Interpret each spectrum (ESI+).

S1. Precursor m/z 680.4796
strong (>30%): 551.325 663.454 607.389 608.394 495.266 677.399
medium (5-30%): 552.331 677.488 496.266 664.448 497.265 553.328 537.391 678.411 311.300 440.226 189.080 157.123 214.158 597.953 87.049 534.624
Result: Ion formula probably C42H67NO4P+. RT 771 s.

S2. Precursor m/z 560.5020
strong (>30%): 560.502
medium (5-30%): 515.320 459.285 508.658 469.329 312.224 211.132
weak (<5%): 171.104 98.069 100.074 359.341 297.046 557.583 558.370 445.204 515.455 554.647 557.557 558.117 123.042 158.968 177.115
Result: Ion formula C34H67NNaO3+; adduct and structure open. This ion alone may not settle the call. RT 752 s.

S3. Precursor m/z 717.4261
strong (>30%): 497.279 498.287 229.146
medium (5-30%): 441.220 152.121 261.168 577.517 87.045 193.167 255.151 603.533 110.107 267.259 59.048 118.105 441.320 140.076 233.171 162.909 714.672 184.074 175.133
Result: Fragments with one fitting formula: 87.045 C4H7O2+, 59.048 C3H7O+. RT 718 s.

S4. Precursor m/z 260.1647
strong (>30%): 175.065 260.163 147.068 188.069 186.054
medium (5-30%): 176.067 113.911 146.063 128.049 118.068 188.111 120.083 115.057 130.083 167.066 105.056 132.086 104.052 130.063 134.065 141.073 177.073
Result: Ion formula C16H22NO2+; adduct and structure open. Much of the strong signal is not assigned to this ion. RT 735 s.

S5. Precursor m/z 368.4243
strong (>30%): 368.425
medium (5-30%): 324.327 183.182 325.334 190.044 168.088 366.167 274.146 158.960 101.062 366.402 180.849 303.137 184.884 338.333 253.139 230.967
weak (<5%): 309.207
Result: Ion formula probably C25H54N+. A better scan would help confirm this. RT 755 s.

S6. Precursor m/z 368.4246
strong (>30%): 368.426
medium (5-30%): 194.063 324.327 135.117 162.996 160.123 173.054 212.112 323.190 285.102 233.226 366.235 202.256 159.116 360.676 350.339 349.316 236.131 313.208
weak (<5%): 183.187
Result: Ion formula probably C25H54N+. A better scan would help confirm this. RT 723 s.

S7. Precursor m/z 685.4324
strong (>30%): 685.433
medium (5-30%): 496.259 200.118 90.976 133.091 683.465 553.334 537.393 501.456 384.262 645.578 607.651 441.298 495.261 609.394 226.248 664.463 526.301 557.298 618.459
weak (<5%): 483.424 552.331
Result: Ion formula probably C42H63NaO4P+. This ion alone may not settle the call. RT 770 s.

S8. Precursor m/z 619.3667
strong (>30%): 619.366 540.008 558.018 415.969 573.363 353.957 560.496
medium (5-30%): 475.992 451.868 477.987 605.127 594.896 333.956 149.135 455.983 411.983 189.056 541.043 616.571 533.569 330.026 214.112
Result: Precursor loses CH2O2 to 573.363. RT 750 s.

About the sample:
Organism listed for the study: Homo sapiens
Mass spectrometer: maXis
Study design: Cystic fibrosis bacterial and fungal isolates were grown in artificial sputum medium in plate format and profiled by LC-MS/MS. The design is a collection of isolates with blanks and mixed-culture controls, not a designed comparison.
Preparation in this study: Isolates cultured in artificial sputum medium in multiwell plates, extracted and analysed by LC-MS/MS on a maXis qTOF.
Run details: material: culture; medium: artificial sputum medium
Study: CF Strains ASM Media
